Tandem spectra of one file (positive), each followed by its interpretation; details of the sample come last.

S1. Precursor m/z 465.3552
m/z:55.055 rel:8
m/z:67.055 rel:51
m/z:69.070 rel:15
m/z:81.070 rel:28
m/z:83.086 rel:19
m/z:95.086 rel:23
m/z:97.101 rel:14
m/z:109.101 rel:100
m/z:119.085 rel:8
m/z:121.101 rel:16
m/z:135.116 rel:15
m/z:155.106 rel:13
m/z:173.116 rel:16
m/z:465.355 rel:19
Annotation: Ion formula probably C28H49O5+. May be an in-source fragment. (p = 0.81). It comes off at 26.9 min.
Fragment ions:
- 55.055: C4H7+
- 67.055: C5H7+
- 69.070: C5H9+
- 81.070: C6H9+
- 83.086: C6H11+
- 95.086: C7H11+
- 97.101: C7H13+
- 109.101: C8H13+
- 119.085: C9H11+
- 121.101: C9H13+
- 135.116: C10H15+
- 155.106: C9H15O2+
- 173.116: C9H17O3+
- 465.355: C28H49O5+ precursor

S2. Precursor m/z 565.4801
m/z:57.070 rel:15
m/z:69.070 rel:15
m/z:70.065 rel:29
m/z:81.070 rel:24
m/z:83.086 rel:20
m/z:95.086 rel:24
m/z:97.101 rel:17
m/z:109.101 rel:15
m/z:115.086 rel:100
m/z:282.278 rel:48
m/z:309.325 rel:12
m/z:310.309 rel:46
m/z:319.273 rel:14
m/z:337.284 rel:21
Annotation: Fragments with one fitting formula: 115.086 C5H11N2O+, 109.101 C8H13+, 97.101 C7H13+, 95.086 C7H11+, 83.086 C6H11+, 81.070 C6H9+, 70.065 C4H8N+, 69.070 C5H9+, 57.070 C4H9+. It comes off at 26.8 min.

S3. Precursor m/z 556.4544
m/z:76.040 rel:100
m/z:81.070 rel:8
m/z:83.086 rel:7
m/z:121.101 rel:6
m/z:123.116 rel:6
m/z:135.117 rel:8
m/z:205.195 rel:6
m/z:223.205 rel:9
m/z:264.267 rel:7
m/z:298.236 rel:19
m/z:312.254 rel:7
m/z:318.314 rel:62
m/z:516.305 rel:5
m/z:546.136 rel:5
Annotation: Likely formula C32H61NO6 ([M+H]+, ion C32H62NO6+). Likely class: Carboxylic acids and derivatives. (p = 0.90). It comes off at 26.9 min.
Fragment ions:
- 76.040: C2H6NO2+
- 81.070: C6H9+
- 83.086: C6H11+
- 121.101: C9H13+
- 123.116: C9H15+
- 135.117: C10H15+
- 205.195: C15H25+
- 223.205: C15H27O+
- 298.236: C17H32NO3+
- 312.254: C18H34NO3+
Possible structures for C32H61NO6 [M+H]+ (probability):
- 0.11 CC(C)CCCCCCCCCC(O)CC(=O)OC(CCCCCCCCCC(C)C)CC(=O)NCC(=O)O (in silico)
- 0.89 other

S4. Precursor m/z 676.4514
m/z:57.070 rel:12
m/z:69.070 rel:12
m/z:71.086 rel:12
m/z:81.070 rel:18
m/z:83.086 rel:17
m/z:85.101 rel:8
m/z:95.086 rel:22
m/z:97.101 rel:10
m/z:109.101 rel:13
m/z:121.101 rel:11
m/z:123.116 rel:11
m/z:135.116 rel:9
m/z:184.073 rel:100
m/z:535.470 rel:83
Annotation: Ion formula probably C35H67NO9P+. Another ion of the same compound would help confirm this. (p = 0.50). It comes off at 27.0 min.
Fragment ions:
- 57.070: C4H9+
- 69.070: C5H9+
- 71.086: C5H11+
- 81.070: C6H9+
- 83.086: C6H11+
- 85.101: C6H13+
- 95.086: C7H11+
- 97.101: C7H13+
- 109.101: C8H13+
- 121.101: C9H13+
- 123.116: C9H15+
- 135.116: C10H15+
- 184.073: C5H15NO4P+
- 535.470: C34H63O4+

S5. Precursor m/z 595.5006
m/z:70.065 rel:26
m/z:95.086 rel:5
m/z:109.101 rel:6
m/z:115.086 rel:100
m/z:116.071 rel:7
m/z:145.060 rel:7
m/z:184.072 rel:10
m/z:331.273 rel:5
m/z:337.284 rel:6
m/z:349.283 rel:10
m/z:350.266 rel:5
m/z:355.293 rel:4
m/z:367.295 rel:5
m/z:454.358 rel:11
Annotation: Likely formula C35H66N2O5 ([M+H]+, ion C35H67N2O5+). Likely class: Carboxylic acids and derivatives. (p = 0.99). It comes off at 26.9 min.
Fragment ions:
- 70.065: C4H8N+
- 95.086: C7H11+
- 109.101: C8H13+
- 115.086: C5H11N2O+
- 116.071: C5H10NO2+
- 145.060: C5H9N2O3+
- 184.072: C9H12O4+•
- 337.284: C20H37N2O2+
- 349.283: C21H37N2O2+
- 367.295: C21H39N2O3+
Possible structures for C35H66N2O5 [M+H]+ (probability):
- 0.19 CCCCCCC=CC(CCCCCCC(=O)NC(CCCN)C(=O)O)OC(=O)CCCCCCCCCCCCC
- 0.12 CCCCCC=CCCCCCCCC(=O)OC(CCCCCCC)CCCCCCC(=O)NC(CCCN)C(=O)O
- 0.69 other

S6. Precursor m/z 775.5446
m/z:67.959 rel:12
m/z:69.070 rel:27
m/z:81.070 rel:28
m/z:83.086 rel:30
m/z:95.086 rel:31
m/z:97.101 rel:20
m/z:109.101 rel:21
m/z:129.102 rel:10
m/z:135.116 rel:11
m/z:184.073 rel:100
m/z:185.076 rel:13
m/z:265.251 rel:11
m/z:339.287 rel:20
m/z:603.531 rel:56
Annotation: Fragments with one fitting formula: 109.101 C8H13+, 97.101 C7H13+, 95.086 C7H11+, 83.086 C6H11+, 81.070 C6H9+, 69.070 C5H9+. It comes off at 27.0 min.

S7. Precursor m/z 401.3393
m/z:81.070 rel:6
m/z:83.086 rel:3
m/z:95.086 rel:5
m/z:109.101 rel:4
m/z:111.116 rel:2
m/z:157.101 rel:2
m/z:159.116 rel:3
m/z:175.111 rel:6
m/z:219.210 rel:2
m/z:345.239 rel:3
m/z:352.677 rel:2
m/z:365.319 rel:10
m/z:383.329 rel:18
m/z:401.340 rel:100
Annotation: Likely 7-Oxocholesterol, CC(C)CCCC(C)C1CCC2C3C(=O)C=C4CC(O)CCC4(C)C3CCC12C or a close isomer (C27H44O2, [M+H]+). Likely class: Steroids and steroid derivatives. (p = 0.74). It comes off at 26.9 min.
Fragment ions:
- 81.070: C6H9+
- 83.086: C6H11+
- 95.086: C7H11+
- 109.101: C8H13+
- 111.116: C8H15+
- 157.101: C12H13+
- 159.116: C12H15+
- 175.111: C12H15O+
- 219.210: C16H27+
- 365.319: C27H41+ (loss of 2 H2O)
- 383.329: C27H43O+ (loss of H2O)
- 401.340: C27H45O2+ precursor
Possible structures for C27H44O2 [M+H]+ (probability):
- 0.34 7-Oxocholesterol, CC(C)CCCC(C)C1CCC2C3C(=O)C=C4CC(O)CCC4(C)C3CCC12C
- 0.06 CC(C)CCCC(C)C1CCC2C3C(=O)C4OC45CCCCC5(C)C3CCC12C
- 0.04 CC(C)CCCC(C)C1CCC2C3C(C=O)=C4CC(O)CCC4(C)C3CCC12C
- 0.04 CC(C)CCCC(C)C1CCC2C3C(=O)C=C4CCCC(O)C4(C)C3CCC12C
- 0.03 CC(C)CCCC(C)C1CCC2C3=C(CCC21C)C1(C)CCC(O)CC1C(=O)C3 (in silico)
- 0.49 other

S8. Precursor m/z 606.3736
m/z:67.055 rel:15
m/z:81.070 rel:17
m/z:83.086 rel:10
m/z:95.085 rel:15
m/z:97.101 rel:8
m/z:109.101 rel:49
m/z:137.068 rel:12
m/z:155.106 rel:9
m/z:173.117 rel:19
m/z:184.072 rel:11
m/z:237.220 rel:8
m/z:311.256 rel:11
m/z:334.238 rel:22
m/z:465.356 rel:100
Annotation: Ion formula probably C30H57NO9P+. (p = 0.78). It comes off at 26.8 min.
Fragment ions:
- 67.055: C5H7+
- 81.070: C6H9+
- 83.086: C6H11+
- 95.085: C7H11+
- 97.101: C7H13+
- 109.101: C8H13+
- 155.106: C9H15O2+
- 173.117: C9H17O3+
- 184.072: C5H15NO4P+
- 237.220: C16H29O+
- 334.238: C20H32NO3+
- 465.356: C28H49O5+

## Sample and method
Organism or sample type: Polaribacter dokdonensis
Mass spectrometer: Q Exactive Plus
Preparation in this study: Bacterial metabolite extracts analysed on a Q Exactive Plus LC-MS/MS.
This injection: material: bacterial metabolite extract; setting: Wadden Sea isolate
Title: microbeMASST submission MPI Bremen
Repository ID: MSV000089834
